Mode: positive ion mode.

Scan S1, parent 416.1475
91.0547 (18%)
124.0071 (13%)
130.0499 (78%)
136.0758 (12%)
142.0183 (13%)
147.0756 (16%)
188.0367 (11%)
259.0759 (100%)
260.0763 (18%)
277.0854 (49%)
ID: Fragments with one fitting formula: 147.0756 C5H11N2O3+, 136.0758 C8H10NO+, 130.0499 C5H8NO3+, 91.0547 C7H7+. Possible markers: 91.0547 (benzyl or tropylium). No confident formula. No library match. Retention 2.0 min.

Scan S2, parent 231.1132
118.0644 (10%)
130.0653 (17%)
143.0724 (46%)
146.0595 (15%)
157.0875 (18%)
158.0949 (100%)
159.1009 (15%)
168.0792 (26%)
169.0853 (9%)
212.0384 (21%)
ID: The ion is C13H15N2O2+. This scan alone may not settle the call. Retention 2.1 min.

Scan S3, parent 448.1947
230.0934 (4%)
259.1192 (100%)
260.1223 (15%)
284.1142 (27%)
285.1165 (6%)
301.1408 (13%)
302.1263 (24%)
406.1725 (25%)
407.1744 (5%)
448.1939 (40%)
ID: Tentatively NC1=NC2NCC(CNc3ccc(C(=O)NC(CCC(=O)O)C(=O)O)cc3)NC2C(=O)N1 (C19H25N7O6, [M+H]+). Likely class: Carboxylic acids and derivatives. Estimated probability 0.59. Retention 2.2 min.
Possible structures for C19H25N7O6 [M+H]+ (probability): NC1=NC2NCC(CNc3ccc(C(=O)NC(CCC(=O)O)C(=O)O)cc3)NC2C(=O)N1 59%; other 41%

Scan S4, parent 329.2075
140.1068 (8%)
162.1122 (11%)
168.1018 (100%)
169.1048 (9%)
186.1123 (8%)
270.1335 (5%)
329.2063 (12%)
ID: Assigned ions: 186.1123 C9H16NO3+, 168.1018 C9H14NO2+, 162.1122 C7H16NO3+. Likely formula C16H28N2O5 ([M+H]+, ion C16H29N2O5+). Estimated probability 0.82. Retention 2.4 min.
Possible structures for C16H28N2O5 [M+H]+ (probability): C[N+](C)(C)CC(CC(=O)[O-])OC(=O)CCC(=O)N1CCCCC1 (in silico) 18%; other 82%

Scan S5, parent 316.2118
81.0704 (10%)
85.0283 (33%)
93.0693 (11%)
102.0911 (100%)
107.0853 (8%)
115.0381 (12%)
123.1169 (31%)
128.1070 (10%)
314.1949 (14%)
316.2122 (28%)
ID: Fragment formulas: 123.1169 C9H15+, 115.0381 C5H7O3+, 102.0911 C5H12NO+, 85.0283 C4H5O2+. Likely formula C16H29NO5 ([M+H]+, ion C16H30NO5+). Estimated probability 0.77. Retention 2.5 min.
Possible structures for C16H29NO5 [M+H]+ (probability): CC1(C)CC(OC(=O)CCCC(=O)O)CC(C)(C)N1CCO (in silico) 5%; COC(=O)CCC(=O)OCCN1C(C)(C)CC(O)CC1(C)C 3%; COC(=O)CCC(=O)OC1CC(C)(C)N(CCO)C(C)(C)C1 (in silico) 3%; other 89%

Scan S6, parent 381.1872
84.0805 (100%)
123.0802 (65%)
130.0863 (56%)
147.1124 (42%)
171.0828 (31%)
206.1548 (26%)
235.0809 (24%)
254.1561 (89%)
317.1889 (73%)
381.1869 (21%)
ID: Ion formula probably C15H29N2O9+. The call may need more than this one scan. Estimated probability 0.54. Retention 2.5 min.

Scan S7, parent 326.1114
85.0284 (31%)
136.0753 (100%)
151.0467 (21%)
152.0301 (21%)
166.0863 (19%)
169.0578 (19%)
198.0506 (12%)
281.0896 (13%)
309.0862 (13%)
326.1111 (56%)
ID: Losses from the precursor: CH3NO to 281.0896. Likely formula C15H17N3O4 ([M+Na]+, ion C15H17N3NaO4+). This ion alone may not settle the call. Estimated probability 0.75. Retention 2.6 min.

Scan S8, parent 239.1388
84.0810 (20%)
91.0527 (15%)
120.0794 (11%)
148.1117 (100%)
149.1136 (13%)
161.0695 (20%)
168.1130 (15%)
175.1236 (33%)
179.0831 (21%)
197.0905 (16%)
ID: Losses from the precursor: C3H6 to 197.0905. Ion formula probably C12H19N2O3+. Retention 2.6 min.

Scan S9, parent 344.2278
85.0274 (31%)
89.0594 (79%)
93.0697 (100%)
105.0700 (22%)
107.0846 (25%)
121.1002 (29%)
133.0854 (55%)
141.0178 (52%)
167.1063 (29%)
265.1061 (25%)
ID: Tentatively heptaethylene glycol, OCCOCCOCCOCCOCCOCCOCCO (C14H30O8, [M+NH4]+). Estimated probability 0.56. Retention 2.6 min.
Possible structures for C14H30O8 [M+NH4]+ (probability): heptaethylene glycol, OCCOCCOCCOCCOCCOCCOCCO 56%; 2-(1,2,12-trihydroperoxydodecan-2-yloxy)ethanol, OCCOC(CCCCCCCCCCOO)(COO)OO 3%; other 41%

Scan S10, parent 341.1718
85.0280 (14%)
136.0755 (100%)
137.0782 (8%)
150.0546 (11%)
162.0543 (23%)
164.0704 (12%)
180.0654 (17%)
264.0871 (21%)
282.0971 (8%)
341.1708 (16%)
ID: Fragments with one fitting formula: 136.0755 C8H10NO+, 85.0280 C4H5O2+. Possible markers: 136.0755 (tyrosine immonium). Candidate ion formulas, none certain: C16H25N2O6+ (score 0.11, explains 86%). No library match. Retention 2.7 min.

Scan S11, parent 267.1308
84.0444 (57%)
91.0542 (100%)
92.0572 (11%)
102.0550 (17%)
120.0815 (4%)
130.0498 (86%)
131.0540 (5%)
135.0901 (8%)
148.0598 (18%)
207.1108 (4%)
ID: Tentatively hexanoylglutamine, CCCCCC(=O)NC(CCC(N)=O)C(=O)O (C11H20N2O4, [M+Na]+). Likely class: Carboxylic acids and derivatives. This ion alone may not settle the call. Estimated probability 0.68. Retention 2.7 min.

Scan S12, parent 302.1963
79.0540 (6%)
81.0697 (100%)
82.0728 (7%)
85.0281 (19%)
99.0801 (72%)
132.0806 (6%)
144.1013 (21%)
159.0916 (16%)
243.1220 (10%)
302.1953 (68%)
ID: Likely formula C15H27NO5 ([M+H]+, ion C15H28NO5+). Estimated probability 0.71. Retention 2.8 min.

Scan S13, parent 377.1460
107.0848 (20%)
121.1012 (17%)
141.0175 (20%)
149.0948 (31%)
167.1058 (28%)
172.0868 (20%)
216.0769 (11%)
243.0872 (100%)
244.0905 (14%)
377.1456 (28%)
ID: Candidate ion formulas, none certain: C17H21N4O6+ (score 0.65, explains 82%). If right, neutral C17H20N4O6, [M+H]+. Assuming C17H21N4O6+: fragment formulas: 243.0872 C12H11N4O2+, 172.0868 C10H10N3+, 167.1058 C10H15O2+, 141.0175 C6H5O4+, 121.1012 C9H13+, 107.0848 C8H11+. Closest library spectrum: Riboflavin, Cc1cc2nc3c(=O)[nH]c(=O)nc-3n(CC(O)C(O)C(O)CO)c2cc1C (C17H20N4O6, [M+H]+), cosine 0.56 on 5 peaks; too weak to name it. Retention 2.8 min.

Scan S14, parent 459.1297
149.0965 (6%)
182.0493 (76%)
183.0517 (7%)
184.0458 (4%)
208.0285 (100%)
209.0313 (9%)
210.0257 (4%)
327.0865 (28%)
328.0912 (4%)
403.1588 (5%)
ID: Losses from the precursor: C5H8O4 to 327.0865. [M+H]+ of C16H22N6O8S, probably CSc1nc(NC(=O)NC(C(=O)O)C(C)O)c2ncn(C3OC(CO)C(O)C3O)c2n1. Estimated probability 0.73. Retention 2.8 min.
Possible structures for C16H22N6O8S [M+H]+ (probability): CSc1nc(NC(=O)NC(C(=O)O)C(C)O)c2ncn(C3OC(CO)C(O)C3O)c2n1 73%; other 27%

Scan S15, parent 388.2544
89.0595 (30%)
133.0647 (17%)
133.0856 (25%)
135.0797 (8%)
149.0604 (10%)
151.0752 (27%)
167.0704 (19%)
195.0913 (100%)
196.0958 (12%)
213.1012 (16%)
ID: Ion formula probably C16H38NO9+. This scan alone may not settle the call. Retention 2.9 min.

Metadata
Organism or sample type: Homo sapiens
Acquired on: maXis
Treatment: before probiotic supplement
Material: urine
Clinical group: pregnant
Method: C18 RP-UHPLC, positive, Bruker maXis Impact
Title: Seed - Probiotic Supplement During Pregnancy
